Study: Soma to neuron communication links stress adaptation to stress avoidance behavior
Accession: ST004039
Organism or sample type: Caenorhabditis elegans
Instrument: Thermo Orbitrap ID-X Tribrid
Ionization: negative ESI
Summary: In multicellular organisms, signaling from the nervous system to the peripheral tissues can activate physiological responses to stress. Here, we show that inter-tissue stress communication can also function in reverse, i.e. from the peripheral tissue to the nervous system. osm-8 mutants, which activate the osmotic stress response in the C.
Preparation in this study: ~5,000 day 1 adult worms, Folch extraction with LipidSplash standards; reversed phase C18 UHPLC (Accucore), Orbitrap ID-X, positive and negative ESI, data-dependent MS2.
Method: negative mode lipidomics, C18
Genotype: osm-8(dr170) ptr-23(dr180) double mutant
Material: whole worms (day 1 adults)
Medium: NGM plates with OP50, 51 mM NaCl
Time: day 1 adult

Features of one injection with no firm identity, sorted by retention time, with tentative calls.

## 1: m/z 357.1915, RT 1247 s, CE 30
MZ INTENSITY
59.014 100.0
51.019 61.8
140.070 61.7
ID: Tentative composition C18H29O7-. Some main peaks are unassigned, so the spectrum may be mixed. The spectrum may be mixed.

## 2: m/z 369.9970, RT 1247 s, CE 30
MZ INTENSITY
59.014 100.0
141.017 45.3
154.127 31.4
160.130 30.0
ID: [M-H]- of C13H7F6NO3S; a weak lead is Batabulin, COc1ccc(NS(=O)(=O)c2c(F)c(F)c(F)c(F)c2F)cc1F or something close to it. Estimated probability 0.54. The spectrum may be mixed.
Possible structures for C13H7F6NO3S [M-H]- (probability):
- Batabulin, COc1ccc(NS(=O)(=O)c2c(F)c(F)c(F)c(F)c2F)cc1F, p=32%
- none of these, p=68%

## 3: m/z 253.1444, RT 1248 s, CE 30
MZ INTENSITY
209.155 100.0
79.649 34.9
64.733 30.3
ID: Precursor loses CO2 to 209.155. The ion is C14H21O4-. A better scan would help confirm this. Estimated probability 0.98. The spectrum may be mixed.
Possible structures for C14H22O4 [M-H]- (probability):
- C=C1C(=O)OC(CCCCCCCC)C1C(=O)O, p=23%
- 4-methyl-2-octyl-5-oxo-2H-furan-3-carboxylic acid, CCCCCCCCC1OC(=O)C(C)=C1C(=O)O, p=5%
- none of these, p=72%

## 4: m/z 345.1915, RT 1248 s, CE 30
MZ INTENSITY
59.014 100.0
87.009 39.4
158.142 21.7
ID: Tentative composition C17H29O7-. Estimated probability 0.78. The spectrum may be mixed.

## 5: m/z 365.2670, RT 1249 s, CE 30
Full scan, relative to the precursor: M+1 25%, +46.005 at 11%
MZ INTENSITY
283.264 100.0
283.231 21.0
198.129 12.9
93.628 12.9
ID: Tentative composition C20H38NaO4-. This ion alone may not settle the call. Estimated probability 0.84.

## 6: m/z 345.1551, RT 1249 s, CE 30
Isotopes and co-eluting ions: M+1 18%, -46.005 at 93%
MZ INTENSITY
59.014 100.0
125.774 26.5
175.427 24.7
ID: The ion is C16H25O8-. A better scan would help confirm this. Estimated probability 0.95.

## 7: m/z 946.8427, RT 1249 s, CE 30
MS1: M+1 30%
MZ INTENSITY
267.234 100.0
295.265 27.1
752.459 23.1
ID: Tentative composition C59H112NO7-. A better scan would help confirm this. Estimated probability 0.79.

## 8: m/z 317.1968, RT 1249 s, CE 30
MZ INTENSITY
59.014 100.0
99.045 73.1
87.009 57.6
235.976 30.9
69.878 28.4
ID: Tentative composition C16H29O6-. Estimated probability 0.53. The spectrum may be mixed.
